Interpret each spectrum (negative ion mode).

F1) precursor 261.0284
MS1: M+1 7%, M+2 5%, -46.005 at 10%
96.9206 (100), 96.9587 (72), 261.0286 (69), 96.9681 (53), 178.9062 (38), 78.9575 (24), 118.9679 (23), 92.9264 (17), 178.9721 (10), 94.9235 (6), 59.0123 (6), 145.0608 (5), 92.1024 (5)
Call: Likely inorganic or metal-containing ion. Confidence 0.65. Retention time: 0.3 min. Energy setting: 32.5.

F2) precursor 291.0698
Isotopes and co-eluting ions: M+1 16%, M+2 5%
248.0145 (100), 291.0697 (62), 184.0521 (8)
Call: Tentatively 4-((4-Isopropoxyphenyl)sulfonyl)phenol, CC(C)Oc1ccc(S(=O)(=O)c2ccc(O)cc2)cc1 or a related isomer (C15H16O4S, [M-H]-). Likely class: Benzene and substituted derivatives. Confidence 0.61. Retention time: 1.2 min. Energy setting: 32.5.
Structure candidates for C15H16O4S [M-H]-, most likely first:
4-((4-Isopropoxyphenyl)sulfonyl)phenol, CC(C)Oc1ccc(S(=O)(=O)c2ccc(O)cc2)cc1: 0.22
not listed: 0.78
Assigned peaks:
291.0697 precursor
248.0145 C12H8O4S-•

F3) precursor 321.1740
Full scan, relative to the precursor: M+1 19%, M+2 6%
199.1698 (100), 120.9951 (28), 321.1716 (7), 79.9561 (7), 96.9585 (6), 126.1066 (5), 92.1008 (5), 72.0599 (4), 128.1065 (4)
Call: Best ion formula, uncertain: C15H29O5S-. Confidence 0.50. Retention time: 1.9 min. Energy setting: 32.5.
Assigned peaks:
321.1716 precursor
199.1698 C12H23O2-
120.9951 C3H5O3S-

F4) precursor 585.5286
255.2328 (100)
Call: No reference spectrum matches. Tentative formulas, best first: C36H73O3S- (score 0.09, explains 59%). The spectrum may be mixed. Retention time: 2.7 min. Energy setting: 32.5.

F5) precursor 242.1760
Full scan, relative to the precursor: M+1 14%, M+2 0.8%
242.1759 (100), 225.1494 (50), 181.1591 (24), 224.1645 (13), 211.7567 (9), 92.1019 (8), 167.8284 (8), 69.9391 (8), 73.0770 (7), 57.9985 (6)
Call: Best ion formula, uncertain: C13H24NO3-. This scan alone may not settle the call. Confidence 0.89. Retention time: 2.8 min. Energy setting: 32.5.
Assigned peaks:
242.1759 precursor
225.1494 C13H21O3- (NH3 lost)
224.1645 C13H22NO2- (H2O lost)
181.1591 C12H21O- (CH3NO2 lost)

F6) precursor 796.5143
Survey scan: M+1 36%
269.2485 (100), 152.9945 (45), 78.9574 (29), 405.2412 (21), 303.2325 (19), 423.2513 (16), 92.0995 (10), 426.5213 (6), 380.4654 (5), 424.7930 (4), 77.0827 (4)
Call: Best ion formula, uncertain: C43H75NO10P-. Another ion of the same compound would help confirm this. Confidence 0.51. Retention time: 3.2 min. Energy setting: 32.5.
Assigned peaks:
303.2325 C20H31O2-
269.2485 C17H33O2-
152.9945 C3H6O5P-

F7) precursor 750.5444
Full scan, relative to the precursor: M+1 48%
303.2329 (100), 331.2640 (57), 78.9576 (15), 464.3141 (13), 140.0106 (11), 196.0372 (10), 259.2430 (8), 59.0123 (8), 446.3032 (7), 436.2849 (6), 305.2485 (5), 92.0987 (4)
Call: Likely the lipid PE O-38:5 (C43H78NO7P, [M-H]-). Confidence 0.83. Retention time: 3.5 min. Energy setting: 32.5.
Assigned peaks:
464.3141 C23H47NO6P-
446.3032 C23H45NO5P-
331.2640 C22H35O2-
305.2485 C20H33O2-
303.2329 C20H31O2-
259.2430 C19H31-
196.0372 C5H11NO5P-
140.0106 C2H7NO4P-

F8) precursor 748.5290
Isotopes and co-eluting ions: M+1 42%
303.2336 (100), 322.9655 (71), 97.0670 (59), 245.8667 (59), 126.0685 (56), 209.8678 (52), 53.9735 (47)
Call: Best ion formula, uncertain: C41H76NNaO7P-. Another ion of the same compound would help confirm this. Some main peaks are unassigned, so the spectrum may be mixed. Retention time: 3.5 min. Energy setting: 32.5.

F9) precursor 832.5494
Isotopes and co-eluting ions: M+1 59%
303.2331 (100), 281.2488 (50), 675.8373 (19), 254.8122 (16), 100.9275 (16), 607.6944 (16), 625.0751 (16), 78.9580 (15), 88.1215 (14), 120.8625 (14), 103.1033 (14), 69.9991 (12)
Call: Best ion formula, uncertain: C47H79NO9P-. Retention time: 3.5 min. Energy setting: 32.5.

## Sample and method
Source: Homo sapiens
Mass spectrometer: Thermo Q Exactive Orbitrap
Method: lipidomics, negative mode
Material: cultured CD34+-derived reticulocytes
Extract: MeOH:MeCN:H2O (5:3:2)
Dataset: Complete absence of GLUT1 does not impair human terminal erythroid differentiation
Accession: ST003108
